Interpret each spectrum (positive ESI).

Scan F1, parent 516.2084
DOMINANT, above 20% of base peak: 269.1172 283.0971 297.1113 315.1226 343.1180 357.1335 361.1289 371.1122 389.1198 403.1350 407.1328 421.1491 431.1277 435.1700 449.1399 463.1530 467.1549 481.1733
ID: Ion formula probably C23H34NO12+. Elutes at 340 s.

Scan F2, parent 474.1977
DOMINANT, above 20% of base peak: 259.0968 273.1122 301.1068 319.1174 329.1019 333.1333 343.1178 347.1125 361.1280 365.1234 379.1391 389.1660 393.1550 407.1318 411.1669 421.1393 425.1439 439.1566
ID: Likely formula C21H28O11 ([M+NH4]+, ion C21H32NO11+). Elutes at 342 s.
Fragment ions: 425.1439 = C20H25O10+ (CH7NO lost) | 393.1550 = C20H25O8+ (CH7NO3 lost) | 379.1391 = C19H23O8+ (C2H9NO3 lost) | 365.1234 = C18H21O8+ | 361.1280 = C19H21O7+ | 347.1125 = C18H19O7+ | 343.1178 = C19H19O6+ | 333.1333 = C18H21O6+ | 329.1019 = C18H17O6+ | 259.0968 = C15H15O4+

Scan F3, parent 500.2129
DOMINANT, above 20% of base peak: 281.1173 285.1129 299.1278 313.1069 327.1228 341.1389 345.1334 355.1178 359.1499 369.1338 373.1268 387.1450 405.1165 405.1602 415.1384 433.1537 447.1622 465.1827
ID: Ion formula probably C23H34NO11+. Elutes at 342 s.

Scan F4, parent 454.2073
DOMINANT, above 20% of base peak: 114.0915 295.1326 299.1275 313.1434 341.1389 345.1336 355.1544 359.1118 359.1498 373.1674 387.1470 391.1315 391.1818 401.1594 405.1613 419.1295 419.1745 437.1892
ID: The ion is C22H32NO9+. This ion alone may not settle the call. Elutes at 343 s.

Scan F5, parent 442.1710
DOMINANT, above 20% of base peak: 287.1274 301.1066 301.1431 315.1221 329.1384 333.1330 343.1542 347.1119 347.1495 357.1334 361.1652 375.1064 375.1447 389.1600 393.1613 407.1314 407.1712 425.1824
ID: Likely formula C20H24O10 ([M+NH4]+, ion C20H28NO10+). Elutes at 343 s.
Fragment ions: 375.1064 = C19H19O8+ (CH9NO2 lost) | 347.1495 = C19H23O6+ (CH5NO4 lost) | 347.1119 = C18H19O7+ (C2H9NO3 lost) | 333.1330 = C18H21O6+ | 329.1384 = C19H21O5+ | 315.1221 = C18H19O5+ | 301.1431 = C18H21O4+ | 301.1066 = C17H17O5+ | 287.1274 = C17H19O4+

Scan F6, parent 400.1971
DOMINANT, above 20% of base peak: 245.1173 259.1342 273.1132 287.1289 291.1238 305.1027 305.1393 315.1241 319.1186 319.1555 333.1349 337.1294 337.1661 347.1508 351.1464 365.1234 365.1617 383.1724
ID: Likely formula C19H26O8 ([M+NH4]+, ion C19H30NO8+). Elutes at 343 s.

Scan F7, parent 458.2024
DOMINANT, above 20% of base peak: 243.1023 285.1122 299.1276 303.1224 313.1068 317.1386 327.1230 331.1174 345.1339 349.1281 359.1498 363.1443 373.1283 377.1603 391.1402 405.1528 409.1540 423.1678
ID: The ion is C21H32NO10+. Elutes at 344 s.
Fragment ions: 405.1528 = C21H25O8+ (2 H2O + NH3 lost) | 391.1402 = C20H23O8+ (CH9NO2 lost) | 377.1603 = C20H25O7+ (CH7NO3 lost) | 373.1283 = C20H21O7+ (CH11NO3 lost) | 363.1443 = C19H23O7+ (C2H9NO3 lost) | 359.1498 = C20H23O6+ (CH9NO4 lost) | 349.1281 = C18H21O7+ | 345.1339 = C19H21O6+ | 331.1174 = C18H19O6+ | 327.1230 = C19H19O5+ | 317.1386 = C18H21O5+ | 313.1068 = C18H17O5+ | 299.1276 = C18H19O4+ | 243.1023 = C15H15O3+

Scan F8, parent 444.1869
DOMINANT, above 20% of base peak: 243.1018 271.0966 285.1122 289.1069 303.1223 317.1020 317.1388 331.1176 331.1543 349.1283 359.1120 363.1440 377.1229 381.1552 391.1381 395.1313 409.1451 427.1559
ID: Likely formula C20H26O10 ([M+NH4]+, ion C20H30NO10+). Elutes at 346 s.
Fragment ions: 391.1381 = C20H23O8+ (2 H2O + NH3 lost) | 381.1552 = C19H25O8+ (CH5NO2 lost) | 377.1229 = C19H21O8+ (CH9NO2 lost) | 363.1440 = C19H23O7+ (CH7NO3 lost) | 359.1120 = C19H19O7+ (CH11NO3 lost) | 349.1283 = C18H21O7+ (C2H9NO3 lost) | 331.1543 = C19H23O5+ | 331.1176 = C18H19O6+ | 317.1388 = C18H21O5+ | 317.1020 = C17H17O6+ | 303.1223 = C17H19O5+ | 285.1122 = C17H17O4+ | 243.1018 = C15H15O3+

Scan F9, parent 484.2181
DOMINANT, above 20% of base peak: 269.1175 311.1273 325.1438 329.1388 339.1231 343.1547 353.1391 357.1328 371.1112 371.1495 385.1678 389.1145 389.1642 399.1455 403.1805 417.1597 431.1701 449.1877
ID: Likely formula C23H30O10 ([M+NH4]+, ion C23H34NO10+). Elutes at 348 s.

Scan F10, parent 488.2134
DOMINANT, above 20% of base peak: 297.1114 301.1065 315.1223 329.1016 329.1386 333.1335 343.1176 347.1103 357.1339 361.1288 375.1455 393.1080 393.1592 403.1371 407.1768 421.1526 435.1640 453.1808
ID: Ion formula probably C22H34NO11+. Elutes at 348 s.

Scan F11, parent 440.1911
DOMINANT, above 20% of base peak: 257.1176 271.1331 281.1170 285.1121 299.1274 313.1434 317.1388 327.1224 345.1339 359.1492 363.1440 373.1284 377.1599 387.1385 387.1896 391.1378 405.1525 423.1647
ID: The ion is C21H30NO9+. Elutes at 349 s.
Fragment ions: 423.1647 = C21H27O9+ (NH3 lost) | 391.1378 = C20H23O8+ (CH7NO lost) | 387.1896 = C18H29NO8+• | 377.1599 = C20H25O7+ (CH5NO2 lost) | 373.1284 = C20H21O7+ (CH9NO2 lost) | 363.1440 = C19H23O7+ (C2H7NO2 lost) | 359.1492 = C20H23O6+ (CH7NO3 lost) | 345.1339 = C19H21O6+ (C2H9NO3 lost) | 327.1224 = C19H19O5+ | 317.1388 = C18H21O5+ | 313.1434 = C19H21O4+ | 299.1274 = C18H19O4+ | 281.1170 = C18H17O3+ | 271.1331 = C17H19O3+ | 257.1176 = C16H17O3+

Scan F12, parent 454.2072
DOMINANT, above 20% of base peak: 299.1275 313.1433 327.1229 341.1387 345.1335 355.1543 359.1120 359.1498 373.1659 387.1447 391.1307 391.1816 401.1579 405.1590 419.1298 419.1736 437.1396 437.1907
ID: Likely formula C22H28O9 ([M+NH4]+, ion C22H32NO9+). Elutes at 349 s.
Fragment ions: 401.1579 = C22H25O7+ (2 H2O + NH3 lost) | 387.1447 = C21H23O7+ (CH9NO2 lost) | 373.1659 = C21H25O6+ (CH7NO3 lost) | 359.1498 = C20H23O6+ (C2H9NO3 lost) | 359.1120 = C19H19O7+ (C3H13NO2 lost) | 355.1543 = C21H23O5+ (CH9NO4 lost) | 345.1335 = C19H21O6+ | 341.1387 = C20H21O5+ | 327.1229 = C19H19O5+ | 313.1433 = C19H21O4+

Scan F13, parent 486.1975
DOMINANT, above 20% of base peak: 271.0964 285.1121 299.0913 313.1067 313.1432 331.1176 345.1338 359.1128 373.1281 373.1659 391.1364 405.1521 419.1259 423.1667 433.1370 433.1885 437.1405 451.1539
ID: Ion formula probably C22H32NO11+. Elutes at 353 s.

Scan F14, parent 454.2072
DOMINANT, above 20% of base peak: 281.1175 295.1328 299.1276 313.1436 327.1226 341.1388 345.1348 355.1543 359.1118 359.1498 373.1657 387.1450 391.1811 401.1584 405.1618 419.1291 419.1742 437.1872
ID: The ion is C22H32NO9+. Elutes at 355 s.
Fragment ions: 401.1584 = C22H25O7+ (2 H2O + NH3 lost) | 387.1450 = C21H23O7+ (CH9NO2 lost) | 373.1657 = C21H25O6+ (CH7NO3 lost) | 359.1498 = C20H23O6+ (C2H9NO3 lost) | 359.1118 = C19H19O7+ (C3H13NO2 lost) | 355.1543 = C21H23O5+ (CH9NO4 lost) | 341.1388 = C20H21O5+ | 327.1226 = C19H19O5+ | 313.1436 = C19H21O4+ | 295.1328 = C19H19O3+

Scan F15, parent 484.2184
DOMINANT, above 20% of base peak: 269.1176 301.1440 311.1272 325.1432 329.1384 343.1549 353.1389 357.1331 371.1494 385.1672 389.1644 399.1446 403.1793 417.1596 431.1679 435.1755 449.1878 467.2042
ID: Likely formula C23H30O10 ([M+NH4]+, ion C23H34NO10+). Elutes at 355 s.

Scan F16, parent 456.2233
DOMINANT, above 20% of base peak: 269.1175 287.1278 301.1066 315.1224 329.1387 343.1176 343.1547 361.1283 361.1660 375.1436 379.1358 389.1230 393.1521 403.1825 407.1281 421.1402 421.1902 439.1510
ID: The ion is C22H34NO9+. Elutes at 356 s.

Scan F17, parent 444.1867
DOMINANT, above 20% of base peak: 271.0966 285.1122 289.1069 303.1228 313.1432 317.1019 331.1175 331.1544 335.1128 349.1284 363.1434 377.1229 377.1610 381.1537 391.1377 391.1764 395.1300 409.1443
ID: Likely formula C20H26O10 ([M+NH4]+, ion C20H30NO10+). Elutes at 358 s.
Fragment ions: 391.1377 = C20H23O8+ (2 H2O + NH3 lost) | 381.1537 = C19H25O8+ (CH5NO2 lost) | 377.1229 = C19H21O8+ (CH9NO2 lost) | 363.1434 = C19H23O7+ (CH7NO3 lost) | 349.1284 = C18H21O7+ (C2H9NO3 lost) | 335.1128 = C17H19O7+ | 331.1544 = C19H23O5+ | 331.1175 = C18H19O6+ | 317.1019 = C17H17O6+ | 313.1432 = C19H21O4+ | 303.1228 = C17H19O5+ | 285.1122 = C17H17O4+

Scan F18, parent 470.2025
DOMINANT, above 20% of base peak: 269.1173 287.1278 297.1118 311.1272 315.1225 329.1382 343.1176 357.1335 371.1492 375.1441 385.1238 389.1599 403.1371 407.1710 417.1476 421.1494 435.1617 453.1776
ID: The ion is C22H32NO10+. Elutes at 358 s.
Fragment ions: 421.1494 = C21H25O9+ (CH7NO lost) | 407.1710 = C21H27O8+ (CH5NO2 lost) | 403.1371 = C21H23O8+ (CH9NO2 lost) | 389.1599 = C21H25O7+ (CH7NO3 lost) | 375.1441 = C20H23O7+ (C2H9NO3 lost) | 371.1492 = C21H23O6+ (CH9NO4 lost) | 357.1335 = C20H21O6+ | 343.1176 = C19H19O6+ | 329.1382 = C19H21O5+ | 311.1272 = C19H19O4+ | 287.1278 = C17H19O4+

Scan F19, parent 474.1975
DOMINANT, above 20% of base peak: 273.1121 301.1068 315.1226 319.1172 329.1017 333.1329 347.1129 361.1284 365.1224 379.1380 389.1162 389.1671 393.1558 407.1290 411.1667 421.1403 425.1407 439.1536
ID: The ion is C21H32NO11+. Elutes at 358 s.
Fragment ions: 393.1558 = C20H25O8+ (CH7NO3 lost) | 389.1671 = C17H27NO9+• | 379.1380 = C19H23O8+ (C2H9NO3 lost) | 365.1224 = C18H21O8+ | 361.1284 = C19H21O7+ | 347.1129 = C18H19O7+ | 333.1329 = C18H21O6+ | 329.1017 = C18H17O6+ | 315.1226 = C18H19O5+

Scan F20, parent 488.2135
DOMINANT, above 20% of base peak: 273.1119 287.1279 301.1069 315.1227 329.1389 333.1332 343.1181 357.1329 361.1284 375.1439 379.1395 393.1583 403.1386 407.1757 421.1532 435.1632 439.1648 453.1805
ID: Likely formula C22H30O11 ([M+NH4]+, ion C22H34NO11+). Elutes at 359 s.
Fragment ions: 435.1632 = C22H27O9+ (2 H2O + NH3 lost) | 403.1386 = C21H23O8+ (CH11NO3 lost) | 379.1395 = C19H23O8+ | 375.1439 = C20H23O7+ | 361.1284 = C19H21O7+ | 357.1329 = C20H21O6+ | 343.1181 = C19H19O6+ | 329.1389 = C19H21O5+

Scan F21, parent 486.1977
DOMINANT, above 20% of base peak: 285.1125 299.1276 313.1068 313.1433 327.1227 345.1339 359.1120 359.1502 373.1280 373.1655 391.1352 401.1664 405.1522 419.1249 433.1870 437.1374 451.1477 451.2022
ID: The ion is C22H32NO11+. A better scan would help confirm this. Elutes at 360 s.
Fragment ions: 401.1664 = C18H27NO9+• | 373.1655 = C21H25O6+ | 373.1280 = C20H21O7+ | 359.1502 = C20H23O6+ | 359.1120 = C19H19O7+ | 345.1339 = C19H21O6+ | 327.1227 = C19H19O5+ | 313.1433 = C19H21O4+

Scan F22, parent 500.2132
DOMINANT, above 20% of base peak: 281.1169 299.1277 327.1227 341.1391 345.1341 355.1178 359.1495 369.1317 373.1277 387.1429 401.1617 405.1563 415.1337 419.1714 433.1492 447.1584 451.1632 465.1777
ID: The ion is C23H34NO11+. Elutes at 362 s.

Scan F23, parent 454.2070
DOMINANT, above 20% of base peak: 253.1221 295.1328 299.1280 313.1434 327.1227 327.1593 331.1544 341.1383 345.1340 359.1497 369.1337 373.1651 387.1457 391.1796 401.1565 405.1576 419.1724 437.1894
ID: Likely formula C22H28O9 ([M+NH4]+, ion C22H32NO9+). Elutes at 362 s.
Fragment ions: 373.1651 = C21H25O6+ (CH7NO3 lost) | 369.1337 = C21H21O6+ (CH11NO3 lost) | 359.1497 = C20H23O6+ (C2H9NO3 lost) | 345.1340 = C19H21O6+ | 341.1383 = C20H21O5+ | 331.1544 = C19H23O5+ | 327.1593 = C20H23O4+ | 327.1227 = C19H19O5+ | 313.1434 = C19H21O4+ | 295.1328 = C19H19O3+

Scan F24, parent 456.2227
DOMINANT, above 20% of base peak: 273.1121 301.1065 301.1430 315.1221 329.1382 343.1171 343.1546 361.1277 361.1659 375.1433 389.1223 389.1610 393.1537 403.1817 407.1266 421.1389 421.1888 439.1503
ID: Likely formula C22H30O9 ([M+NH4]+, ion C22H34NO9+). Elutes at 363 s.

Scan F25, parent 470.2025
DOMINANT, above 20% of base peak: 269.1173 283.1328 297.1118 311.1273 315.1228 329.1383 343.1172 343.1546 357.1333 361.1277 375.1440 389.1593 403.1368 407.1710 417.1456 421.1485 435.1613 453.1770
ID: Likely formula C22H28O10 ([M+NH4]+, ion C22H32NO10+). Elutes at 364 s.
Fragment ions: 453.1770 = C22H29O10+ (NH3 lost) | 421.1485 = C21H25O9+ (CH7NO lost) | 407.1710 = C21H27O8+ (CH5NO2 lost) | 389.1593 = C21H25O7+ (CH7NO3 lost) | 375.1440 = C20H23O7+ (C2H9NO3 lost) | 361.1277 = C19H21O7+ | 357.1333 = C20H21O6+ | 343.1546 = C20H23O5+ | 343.1172 = C19H19O6+ | 329.1383 = C19H21O5+ | 311.1273 = C19H19O4+

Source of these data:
Source given for the study: environmental samples
Instrument: Q Exactive
Extract: solid phase extraction (PPL), methanol
Method: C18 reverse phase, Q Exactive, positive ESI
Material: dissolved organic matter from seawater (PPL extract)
Title: Lab ETNP 2017 and 2018
MassIVE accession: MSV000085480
